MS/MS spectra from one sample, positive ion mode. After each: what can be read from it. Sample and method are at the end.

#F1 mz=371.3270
268.2632 100 C17H34NO+
269.2664 23
268.2363 5
What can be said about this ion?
Best ion formula, uncertain: C21H43N2O3+. Confidence 0.66. It comes off at 294 s.

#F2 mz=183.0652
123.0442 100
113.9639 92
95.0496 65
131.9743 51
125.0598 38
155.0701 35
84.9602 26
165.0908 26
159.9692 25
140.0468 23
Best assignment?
[M+H]+ of C9H10O4; a weak lead is Syringaldehyde, COc1cc(C=O)cc(OC)c1O or something close to it. It comes off at 194 s.

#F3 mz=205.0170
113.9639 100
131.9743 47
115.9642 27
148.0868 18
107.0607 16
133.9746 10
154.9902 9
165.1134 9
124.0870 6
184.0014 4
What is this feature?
No confident match or formula. It comes off at 472 s.

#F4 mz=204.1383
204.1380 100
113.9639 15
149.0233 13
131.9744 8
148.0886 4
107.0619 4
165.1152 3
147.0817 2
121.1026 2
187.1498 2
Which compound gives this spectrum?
Unassigned. It comes off at 314 s.

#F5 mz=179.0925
137.0821 100 C6H9N4+
95.0608 21 C5H7N2+
179.0925 21 C8H11N4O+ precursor
119.0493 14
147.0439 10 C7H5N3O+•
138.0858 7
161.0598 7
91.0547 5
Identity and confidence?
Best ion formula, uncertain: C8H11N4O+. Confidence 0.80. It comes off at 191 s.

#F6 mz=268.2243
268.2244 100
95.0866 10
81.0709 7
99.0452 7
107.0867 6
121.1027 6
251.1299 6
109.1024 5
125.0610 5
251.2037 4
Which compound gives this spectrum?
Ion formula C14H31NNaO2+; adduct and structure open. Another ion of the same compound would help confirm this. It comes off at 223 s.

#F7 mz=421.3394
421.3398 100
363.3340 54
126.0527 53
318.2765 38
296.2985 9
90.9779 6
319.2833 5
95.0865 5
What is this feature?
Ion formula C23H46N2NaO3+; adduct and structure open. It comes off at 311 s.

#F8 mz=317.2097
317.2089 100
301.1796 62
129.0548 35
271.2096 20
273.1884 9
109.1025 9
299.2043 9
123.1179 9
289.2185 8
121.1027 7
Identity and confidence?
Best ion formula, uncertain: C18H30NaO3+. Another ion of the same compound would help confirm this. It comes off at 322 s.

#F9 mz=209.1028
168.0790 100
163.0977 33 C8H11N4+
150.0660 27 C7H8N3O+
122.0714 25 C6H8N3+
110.0715 21 C5H8N3+
124.0872 19 C6H10N3+
117.9611 18
111.0932 15
112.0874 13 C5H10N3+
165.1157 12
What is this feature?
Best ion formula, uncertain: C9H13N4O2+. Confidence 0.88. It comes off at 458 s.

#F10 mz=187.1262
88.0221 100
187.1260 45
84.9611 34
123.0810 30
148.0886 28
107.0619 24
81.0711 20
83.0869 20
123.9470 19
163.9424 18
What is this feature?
Best ion formula, uncertain: C9H19N2S+. It comes off at 235 s.

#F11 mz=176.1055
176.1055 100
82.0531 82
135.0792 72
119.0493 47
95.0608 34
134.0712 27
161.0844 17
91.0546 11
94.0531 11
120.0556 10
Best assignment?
Small ions: 134.0712 C7H8N3+, 120.0556 C6H6N3+, 91.0546 C7H7+. It comes off at 187 s.

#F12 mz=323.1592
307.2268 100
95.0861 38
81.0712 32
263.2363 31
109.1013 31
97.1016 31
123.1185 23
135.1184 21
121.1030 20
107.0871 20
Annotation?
Small ions: 109.1013 C8H13+, 97.1016 C7H13+, 95.0861 C7H11+. It comes off at 321 s.

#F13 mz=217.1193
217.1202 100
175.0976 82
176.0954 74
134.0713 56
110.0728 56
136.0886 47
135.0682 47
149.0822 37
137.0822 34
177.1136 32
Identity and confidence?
Best ion formula, uncertain: C10H13N6+. A better scan would help confirm this. It comes off at 359 s.

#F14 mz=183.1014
113.9639 100
123.0442 96 C7H7O2+
95.0496 67 C6H7O+
131.9742 41
125.0599 38 C7H9O2+
155.0702 35 C8H11O3+
84.9602 35
165.0932 31
123.0821 29
153.0545 29 C8H9O3+
Annotation?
Ion C10H15O3+, likely [M+H]+ of C10H14O3; structure open. Confidence 0.79. It comes off at 190 s.

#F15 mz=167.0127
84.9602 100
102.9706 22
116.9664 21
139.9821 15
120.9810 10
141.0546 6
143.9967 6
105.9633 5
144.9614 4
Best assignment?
Reads as inorganic or metal-containing ion. Confidence 0.80. It comes off at 517 s.

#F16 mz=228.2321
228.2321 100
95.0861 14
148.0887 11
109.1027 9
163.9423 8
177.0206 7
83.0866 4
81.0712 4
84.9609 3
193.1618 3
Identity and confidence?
Best ion formula, uncertain: C14H30NO+. It comes off at 279 s.

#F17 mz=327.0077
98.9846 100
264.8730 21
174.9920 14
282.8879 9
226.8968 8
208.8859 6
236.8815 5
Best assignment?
Best ion formula, uncertain: C9H19Cl3O4P+. The call may need more than this one scan. It comes off at 490 s.

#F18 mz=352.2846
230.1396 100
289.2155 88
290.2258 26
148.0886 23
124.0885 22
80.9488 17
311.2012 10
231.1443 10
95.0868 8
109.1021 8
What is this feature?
Best ion formula, uncertain: C21H38NO3+. The call may need more than this one scan. It comes off at 308 s.

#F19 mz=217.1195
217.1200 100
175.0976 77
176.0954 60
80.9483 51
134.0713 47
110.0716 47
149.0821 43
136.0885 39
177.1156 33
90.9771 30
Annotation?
Best ion formula, uncertain: C10H13N6+. A better scan would help confirm this. It comes off at 453 s.

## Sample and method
Mass spectrometer: Q Exactive
Run type: blank
Title: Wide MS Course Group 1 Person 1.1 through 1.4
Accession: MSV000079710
